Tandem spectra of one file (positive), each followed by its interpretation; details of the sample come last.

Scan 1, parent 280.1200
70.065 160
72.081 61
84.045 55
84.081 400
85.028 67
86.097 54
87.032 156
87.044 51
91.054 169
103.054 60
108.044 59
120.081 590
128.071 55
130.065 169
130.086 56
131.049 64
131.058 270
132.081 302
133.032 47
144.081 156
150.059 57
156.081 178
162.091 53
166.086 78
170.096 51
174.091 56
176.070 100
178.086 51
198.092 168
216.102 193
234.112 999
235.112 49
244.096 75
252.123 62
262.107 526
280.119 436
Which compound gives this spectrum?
Likely metal adduct ion. Eluted at 0.5 min.

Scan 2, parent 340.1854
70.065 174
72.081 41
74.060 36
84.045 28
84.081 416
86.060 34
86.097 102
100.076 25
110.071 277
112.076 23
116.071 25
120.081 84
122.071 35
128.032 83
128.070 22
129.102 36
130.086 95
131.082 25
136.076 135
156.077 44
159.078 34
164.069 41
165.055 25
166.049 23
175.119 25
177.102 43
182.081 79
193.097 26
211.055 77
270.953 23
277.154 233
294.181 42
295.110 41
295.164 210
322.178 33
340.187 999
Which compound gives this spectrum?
Ion formula probably C16H26N3O5+. Eluted at 0.5 min.
Peaks: 70.065 C4H8N+ | 72.081 C4H10N+ | 74.060 C3H8NO+ | 84.045 C4H6NO+ | 84.081 C5H10N+ | 86.060 C4H8NO+ | 86.097 C5H12N+ | 100.076 C5H10NO+ | 110.071 C5H8N3+ | 116.071 C5H10NO2+ | 120.081 C8H10N+ | 122.071 C6H8N3+ | 128.070 C6H10NO2+ | 129.102 C6H13N2O+ | 130.086 C6H12NO2+ | 131.082 C5H11N2O2+ | 136.076 C8H10NO+ | 156.077 C6H10N3O2+ | 165.055 C9H9O3+ | 166.049 C8H8NO3+ | 177.102 C10H13N2O+ | 182.081 C9H12NO3+ | 193.097 C10H13N2O2+ | 277.154 C15H21N2O3+ (CH5NO2 lost) | 294.181 C15H24N3O3+ (CH2O2 lost) | 295.164 C15H23N2O4+ (CH3NO lost) | 340.187 precursor

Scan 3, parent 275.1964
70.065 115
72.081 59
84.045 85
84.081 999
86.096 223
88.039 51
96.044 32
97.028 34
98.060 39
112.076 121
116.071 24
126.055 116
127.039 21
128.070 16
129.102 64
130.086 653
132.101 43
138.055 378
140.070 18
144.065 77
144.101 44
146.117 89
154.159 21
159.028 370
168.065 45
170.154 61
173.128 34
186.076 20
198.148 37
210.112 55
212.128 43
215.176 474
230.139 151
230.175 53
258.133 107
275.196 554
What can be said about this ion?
Ion C13H27N2O4+, likely [M+H]+ of C13H26N2O4; structure open. Likely class: Carboxylic acids and derivatives. Eluted at 0.5 min.
Peaks: 70.065 C4H8N+ | 72.081 C4H10N+ | 84.045 C4H6NO+ | 84.081 C5H10N+ | 86.096 C5H12N+ | 88.039 C3H6NO2+ | 112.076 C6H10NO+ | 126.055 C6H8NO2+ | 129.102 C6H13N2O+ | 130.086 C6H12NO2+ | 132.101 C6H14NO2+ | 138.055 C7H8NO2+ | 144.065 C6H10NO3+ | 144.101 C7H14NO2+ | 146.117 C7H16NO2+ | 170.154 C10H20NO+ | 212.128 C11H18NO3+ (C2H9NO lost) | 215.176 C11H23N2O2+ (C2H4O2 lost) | 230.139 C11H20NO4+ (C2H7N lost) | 230.175 C12H24NO3+ (CH3NO lost) | 275.196 precursor

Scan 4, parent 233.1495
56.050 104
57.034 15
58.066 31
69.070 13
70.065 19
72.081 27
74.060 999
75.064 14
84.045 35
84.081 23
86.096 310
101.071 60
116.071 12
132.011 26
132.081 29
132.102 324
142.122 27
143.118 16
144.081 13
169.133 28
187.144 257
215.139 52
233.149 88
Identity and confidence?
Ion C10H21N2O4+, likely [M+H]+ of C10H20N2O4; structure open. Likely class: Carboxylic acids and derivatives. Eluted at 0.5 min.
Chance of each structure for C10H20N2O4 [M+H]+: 0.30 Threonylleucine, CC(C)CC(NC(=O)C(N)C(C)O)C(=O)O | 0.10 Thr-Ile, CCC(C)C(NC(=O)C(N)C(C)O)C(=O)O | 0.60 something else
Peaks: 56.050 C3H6N+ | 74.060 C3H8NO+ | 86.096 C5H12N+ | 101.071 C4H9N2O+ | 132.102 C6H14NO2+ | 187.144 C9H19N2O2+ (CH2O2 lost) | 215.139 C10H19N2O3+ (H2O lost) | 233.149 precursor

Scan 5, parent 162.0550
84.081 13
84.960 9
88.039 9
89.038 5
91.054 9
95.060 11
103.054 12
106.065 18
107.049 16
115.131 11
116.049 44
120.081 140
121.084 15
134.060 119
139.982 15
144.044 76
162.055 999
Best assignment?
Ion C9H8NO2+, likely [M+H]+ of C9H7NO2; structure open. Eluted at 0.5 min.
Chance of each structure for C9H7NO2 [M+H]+: 0.21 3-hydroxy-1H-quinolin-2-one, O=c1[nH]c2ccccc2cc1O | 0.04 quinoline-2,6-diol, Oc1ccc2nc(O)ccc2c1 | 0.03 2,8-Quinolinediol, O=c1ccc2cccc(O)c2[nH]1 | 0.72 something else
Peaks: 91.054 C7H7+ (C2HNO2 lost) | 103.054 C8H7+ (CHNO2 lost) | 106.065 C7H8N+ (C2O2 lost) | 107.049 C7H7O+ (C2HNO lost) | 116.049 C8H6N+ (CH2O2 lost) | 134.060 C8H8NO+ (CO lost) | 144.044 C9H6NO+ (H2O lost) | 162.055 precursor

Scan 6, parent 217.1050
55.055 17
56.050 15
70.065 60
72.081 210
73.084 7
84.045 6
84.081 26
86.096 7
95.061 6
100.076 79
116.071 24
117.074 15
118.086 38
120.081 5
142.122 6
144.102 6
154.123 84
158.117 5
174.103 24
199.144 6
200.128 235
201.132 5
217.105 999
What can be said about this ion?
Ion formula probably C13H14NO2+. What was isolated is the M+1 isotope of that ion. Eluted at 0.6 min.

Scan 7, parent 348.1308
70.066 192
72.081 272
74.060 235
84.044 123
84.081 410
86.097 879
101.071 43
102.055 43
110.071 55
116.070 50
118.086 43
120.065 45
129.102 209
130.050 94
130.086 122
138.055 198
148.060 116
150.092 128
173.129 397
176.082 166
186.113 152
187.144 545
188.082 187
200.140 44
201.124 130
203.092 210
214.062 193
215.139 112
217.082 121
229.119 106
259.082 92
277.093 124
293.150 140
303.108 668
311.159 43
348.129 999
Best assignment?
Low-mass fragments fit 173.129 C8H17N2O2+, 150.092 C9H12NO+, 130.086 C6H12NO2+, 130.050 C5H8NO3+, 129.102 C6H13N2O+, 120.065 C4H10NO3+, 116.070 C5H10NO2+, 110.071 C5H8N3+, 86.097 C5H12N+, 84.081 C5H10N+, 84.044 C4H6NO+, 74.060 C3H8NO+, 72.081 C4H10N+, 70.066 C4H8N+. Eluted at 0.5 min.

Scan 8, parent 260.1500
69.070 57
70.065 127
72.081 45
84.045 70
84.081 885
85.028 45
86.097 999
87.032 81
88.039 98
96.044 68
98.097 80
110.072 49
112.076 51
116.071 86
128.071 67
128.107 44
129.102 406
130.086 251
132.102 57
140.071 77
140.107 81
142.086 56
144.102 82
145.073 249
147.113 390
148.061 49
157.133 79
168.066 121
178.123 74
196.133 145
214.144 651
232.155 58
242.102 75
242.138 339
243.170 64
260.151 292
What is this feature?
Ion formula probably C12H22NO5+. Eluted at 0.5 min.
Peaks: 69.070 C5H9+ | 70.065 C4H8N+ | 72.081 C4H10N+ | 84.045 C4H6NO+ | 84.081 C5H10N+ | 85.028 C4H5O2+ | 86.097 C5H12N+ | 88.039 C3H6NO2+ | 96.044 C5H6NO+ | 98.097 C6H12N+ | 112.076 C6H10NO+ | 116.071 C5H10NO2+ | 128.071 C6H10NO2+ | 128.107 C7H14NO+ | 130.086 C6H12NO2+ | 132.102 C6H14NO2+ | 140.071 C7H10NO2+ | 140.107 C8H14NO+ | 142.086 C7H12NO2+ | 144.102 C7H14NO2+ | 148.061 C5H10NO4+ | 178.123 C11H16NO+ (CH6O4 lost) | 196.133 C11H18NO2+ (CH2O2 + H2O lost) | 214.144 C11H20NO3+ (CH2O2 lost) | 242.138 C12H20NO4+ (H2O lost) | 260.151 precursor

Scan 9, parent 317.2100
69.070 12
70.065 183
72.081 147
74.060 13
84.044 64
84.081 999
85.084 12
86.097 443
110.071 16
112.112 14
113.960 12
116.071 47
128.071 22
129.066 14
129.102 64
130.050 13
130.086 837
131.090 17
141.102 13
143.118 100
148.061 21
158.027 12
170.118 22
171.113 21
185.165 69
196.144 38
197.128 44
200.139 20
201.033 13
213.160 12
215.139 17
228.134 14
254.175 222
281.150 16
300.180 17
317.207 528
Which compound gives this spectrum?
Low-mass fragments fit 143.118 C7H15N2O+, 129.102 C6H13N2O+, 86.097 C5H12N+, 84.081 C5H10N+, 84.044 C4H6NO+, 72.081 C4H10N+, 70.065 C4H8N+. Eluted at 0.5 min.

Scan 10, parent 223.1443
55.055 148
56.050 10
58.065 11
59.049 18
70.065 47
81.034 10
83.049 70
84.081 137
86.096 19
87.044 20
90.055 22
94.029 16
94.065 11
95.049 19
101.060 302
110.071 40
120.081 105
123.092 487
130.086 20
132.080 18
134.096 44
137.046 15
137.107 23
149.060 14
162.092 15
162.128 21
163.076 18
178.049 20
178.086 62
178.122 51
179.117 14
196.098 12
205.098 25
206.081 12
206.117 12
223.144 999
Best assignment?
Ion formula probably C12H19N2O2+. Eluted at 0.6 min.
Peaks: 55.055 C4H7+ | 70.065 C4H8N+ | 83.049 C5H7O+ | 84.081 C5H10N+ | 87.044 C4H7O2+ | 90.055 C3H8NO2+ | 101.060 C5H9O2+ | 120.081 C8H10N+ | 123.092 C7H11N2+ | 130.086 C6H12NO2+ (C6H7N lost) | 134.096 C9H12N+ (C3H7NO2 lost) | 137.107 C8H13N2+ (C4H6O2 lost) | 162.128 C11H16N+ (CH3NO2 lost) | 178.086 C10H12NO2+ (C2H7N lost) | 178.122 C11H16NO+ (CH3NO lost) | 223.144 precursor

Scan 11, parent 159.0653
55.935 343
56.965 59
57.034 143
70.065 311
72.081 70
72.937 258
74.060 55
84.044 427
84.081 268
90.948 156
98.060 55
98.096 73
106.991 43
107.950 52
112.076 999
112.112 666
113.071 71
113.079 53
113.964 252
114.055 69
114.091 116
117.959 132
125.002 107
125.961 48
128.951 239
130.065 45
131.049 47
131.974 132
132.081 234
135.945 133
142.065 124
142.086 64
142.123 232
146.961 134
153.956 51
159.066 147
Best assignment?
Low-mass fragments fit 114.055 C5H8NO2+, 113.071 C5H9N2O+, 98.060 C5H8NO+, 84.044 C4H6NO+, 57.034 C3H5O+. Eluted at 0.6 min.

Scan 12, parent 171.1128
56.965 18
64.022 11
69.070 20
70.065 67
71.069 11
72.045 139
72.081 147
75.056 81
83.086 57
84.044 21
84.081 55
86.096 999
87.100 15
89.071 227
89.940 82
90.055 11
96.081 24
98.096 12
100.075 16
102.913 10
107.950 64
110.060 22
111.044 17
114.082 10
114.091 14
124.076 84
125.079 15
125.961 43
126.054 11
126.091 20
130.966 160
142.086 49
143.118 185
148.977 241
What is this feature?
Ion C8H15N2O2+, likely [M+H]+ of C8H14N2O2; structure open. Eluted at 0.6 min.
Chance of each structure for C8H14N2O2 [M+H]+: 0.06 2-methyl-5-propan-2-yl-2,5-dihydropyrazine-3,6-diol, CC1N=C(O)C(C(C)C)N=C1O | 0.04 3-(2-methylpropyl)piperazine-2,5-dione, CC(C)CC1NC(=O)CNC1=O | 0.90 something else
Peaks: 70.065 C4H8N+ | 72.045 C3H6NO+ (C5H9NO lost) | 72.081 C4H10N+ (C4H5NO2 lost) | 75.056 C2H7N2O+ (C6H8O lost) | 83.086 C6H11+ (C2H4N2O2 lost) | 84.081 C5H10N+ (C3H5NO2 lost) | 86.096 C5H12N+ (C3H3NO2 lost) | 89.071 C3H9N2O+ (C5H6O lost) | 124.076 C7H10NO+ (CH5NO lost) | 142.086 C7H12NO2+ (CH3N lost) | 143.118 C7H15N2O+ (CO lost)

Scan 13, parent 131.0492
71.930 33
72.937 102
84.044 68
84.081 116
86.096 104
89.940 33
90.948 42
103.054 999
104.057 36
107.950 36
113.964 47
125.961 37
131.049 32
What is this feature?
Neutral losses: CO to 103.054. Low-mass fragments fit 103.054 C8H7+, 84.081 C5H10N+. Eluted at 0.5 min.

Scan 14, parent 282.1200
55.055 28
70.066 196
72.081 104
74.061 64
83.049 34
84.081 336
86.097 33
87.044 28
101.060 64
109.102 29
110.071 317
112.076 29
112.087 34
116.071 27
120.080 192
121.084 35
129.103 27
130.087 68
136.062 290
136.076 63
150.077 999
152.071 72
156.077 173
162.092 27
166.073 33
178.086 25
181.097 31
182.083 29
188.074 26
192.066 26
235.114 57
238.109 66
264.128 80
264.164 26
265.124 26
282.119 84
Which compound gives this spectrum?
Ion formula probably C11H16N5O4+. Eluted at 0.5 min.
Peaks: 70.066 C4H8N+ | 72.081 C4H10N+ | 74.061 C3H8NO+ | 84.081 C5H10N+ | 101.060 C5H9O2+ | 110.071 C5H8N3+ | 120.080 C8H10N+ | 130.087 C6H12NO2+ | 136.062 C5H6N5+ | 136.076 C8H10NO+ | 150.077 C6H8N5+ | 152.071 C8H10NO2+ | 156.077 C6H10N3O2+ | 282.119 precursor

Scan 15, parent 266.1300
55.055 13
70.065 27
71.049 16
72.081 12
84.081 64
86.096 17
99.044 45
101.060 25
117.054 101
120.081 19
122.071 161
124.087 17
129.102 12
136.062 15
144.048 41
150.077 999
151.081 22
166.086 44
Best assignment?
Low-mass fragments fit 122.071 C6H8N3+, 84.081 C5H10N+. Eluted at 0.5 min.

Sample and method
Source: Mus musculus
MS platform: Q Exactive
Run details: treatment: MV; strain: C57BL/6N; time: necropsy; material: stool; extract: methanol-water (1:1); latitude and longitude as deposited: 42.06 N, 87.67 W; sleep: sleep deprivation; method: C18 reverse phase, positive mode, Q Exactive
Project: ONR Primary - Stool
Repository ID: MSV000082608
